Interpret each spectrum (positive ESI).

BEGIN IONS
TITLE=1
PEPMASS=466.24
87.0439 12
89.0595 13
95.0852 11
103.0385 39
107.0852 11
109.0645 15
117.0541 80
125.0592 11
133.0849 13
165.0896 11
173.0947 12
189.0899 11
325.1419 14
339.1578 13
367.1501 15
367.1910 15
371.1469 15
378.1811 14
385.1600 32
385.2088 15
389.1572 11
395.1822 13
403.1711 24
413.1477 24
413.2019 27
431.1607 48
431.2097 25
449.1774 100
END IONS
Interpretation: Fragments with one fitting formula: 133.0849 C6H13O3+, 125.0592 C7H9O2+, 117.0541 C5H9O3+, 109.0645 C7H9O+, 107.0852 C8H11+, 103.0385 C4H7O3+, 95.0852 C7H11+, 89.0595 C4H9O2+, 87.0439 C4H7O2+. RT = 5.9 min

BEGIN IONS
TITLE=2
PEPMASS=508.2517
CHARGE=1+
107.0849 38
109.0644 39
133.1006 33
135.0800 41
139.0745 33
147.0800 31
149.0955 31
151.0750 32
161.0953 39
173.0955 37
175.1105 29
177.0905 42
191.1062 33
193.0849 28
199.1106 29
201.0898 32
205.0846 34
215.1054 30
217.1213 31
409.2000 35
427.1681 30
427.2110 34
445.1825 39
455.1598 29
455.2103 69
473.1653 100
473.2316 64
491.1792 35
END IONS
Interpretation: Fragments with one fitting formula: 151.0750 C9H11O2+, 149.0955 C10H13O+, 135.0800 C9H11O+, 133.1006 C10H13+, 109.0644 C7H9O+, 107.0849 C8H11+. RT = 5.9 min

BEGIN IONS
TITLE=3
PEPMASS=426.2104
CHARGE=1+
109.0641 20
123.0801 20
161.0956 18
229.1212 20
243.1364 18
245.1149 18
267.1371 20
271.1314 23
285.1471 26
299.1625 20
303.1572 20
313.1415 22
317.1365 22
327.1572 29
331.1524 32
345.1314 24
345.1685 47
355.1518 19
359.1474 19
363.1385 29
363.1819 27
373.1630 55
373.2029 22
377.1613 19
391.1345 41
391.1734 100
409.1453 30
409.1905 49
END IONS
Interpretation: Fragments with one fitting formula: 123.0801 C8H11O+, 109.0641 C7H9O+. RT = 6.0 min

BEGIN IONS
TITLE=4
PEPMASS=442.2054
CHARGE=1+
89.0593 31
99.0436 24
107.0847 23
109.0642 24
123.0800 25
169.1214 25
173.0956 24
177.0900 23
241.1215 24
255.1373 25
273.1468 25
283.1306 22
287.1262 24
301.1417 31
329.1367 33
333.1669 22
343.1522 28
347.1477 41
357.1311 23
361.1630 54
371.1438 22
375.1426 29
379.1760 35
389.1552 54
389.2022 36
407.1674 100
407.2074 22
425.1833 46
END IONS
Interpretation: Fragments with one fitting formula: 169.1214 C10H17O2+, 123.0800 C8H11O+, 109.0642 C7H9O+, 107.0847 C8H11+, 99.0436 C5H7O2+, 89.0593 C4H9O2+. RT = 6.0 min

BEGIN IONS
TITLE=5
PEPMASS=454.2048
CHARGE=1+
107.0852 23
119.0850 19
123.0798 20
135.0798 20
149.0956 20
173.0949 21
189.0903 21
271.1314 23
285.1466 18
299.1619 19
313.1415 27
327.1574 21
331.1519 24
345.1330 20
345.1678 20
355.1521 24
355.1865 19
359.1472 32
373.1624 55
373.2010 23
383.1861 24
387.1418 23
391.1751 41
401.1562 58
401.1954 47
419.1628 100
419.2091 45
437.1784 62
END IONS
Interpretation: Fragments with one fitting formula: 149.0956 C10H13O+, 135.0798 C9H11O+, 123.0798 C8H11O+, 119.0850 C9H11+, 107.0852 C8H11+. RT = 6.0 min

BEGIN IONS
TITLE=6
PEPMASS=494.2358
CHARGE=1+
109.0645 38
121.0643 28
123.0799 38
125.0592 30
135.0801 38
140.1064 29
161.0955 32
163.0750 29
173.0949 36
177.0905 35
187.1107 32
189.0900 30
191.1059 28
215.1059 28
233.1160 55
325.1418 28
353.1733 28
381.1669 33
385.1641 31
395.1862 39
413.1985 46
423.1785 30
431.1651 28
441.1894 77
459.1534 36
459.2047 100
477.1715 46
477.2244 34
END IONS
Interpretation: Fragments with one fitting formula: 140.1064 C8H14NO+, 135.0801 C9H11O+, 125.0592 C7H9O2+, 123.0799 C8H11O+, 121.0643 C8H9O+, 109.0645 C7H9O+. RT = 6.0 min

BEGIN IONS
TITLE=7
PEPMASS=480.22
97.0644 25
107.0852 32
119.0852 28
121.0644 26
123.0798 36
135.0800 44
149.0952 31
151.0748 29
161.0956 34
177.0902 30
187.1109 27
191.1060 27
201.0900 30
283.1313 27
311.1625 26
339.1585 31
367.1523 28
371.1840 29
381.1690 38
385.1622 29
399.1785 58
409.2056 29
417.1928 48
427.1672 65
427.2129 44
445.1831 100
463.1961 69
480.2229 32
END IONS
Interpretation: Fragments with one fitting formula: 151.0748 C9H11O2+, 149.0952 C10H13O+, 135.0800 C9H11O+, 123.0798 C8H11O+, 121.0644 C8H9O+, 119.0852 C9H11+, 107.0852 C8H11+, 97.0644 C6H9O+. RT = 6.0 min

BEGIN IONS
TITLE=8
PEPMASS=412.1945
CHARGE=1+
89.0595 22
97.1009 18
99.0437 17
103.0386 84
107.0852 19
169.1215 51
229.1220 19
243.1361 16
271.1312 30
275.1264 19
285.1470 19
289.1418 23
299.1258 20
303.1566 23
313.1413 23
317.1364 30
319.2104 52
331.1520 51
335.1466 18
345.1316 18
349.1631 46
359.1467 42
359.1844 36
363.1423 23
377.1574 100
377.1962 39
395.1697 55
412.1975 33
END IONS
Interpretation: Fragments with one fitting formula: 169.1215 C10H17O2+, 107.0852 C8H11+, 103.0386 C4H7O3+, 99.0437 C5H7O2+, 97.1009 C7H13+, 89.0595 C4H9O2+. RT = 6.0 min

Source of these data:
Source given for the study: environmental samples
Instrument: Q Exactive
Preparation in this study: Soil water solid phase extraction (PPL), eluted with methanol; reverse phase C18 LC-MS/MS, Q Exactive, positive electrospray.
Sample: method: C18 reverse phase, positive mode, Q Exactive; setting: Amazon rain-forest soil; material: soil dissolved organic matter; extract: solid phase extraction (PPL), methanol
Title: Soil DOM
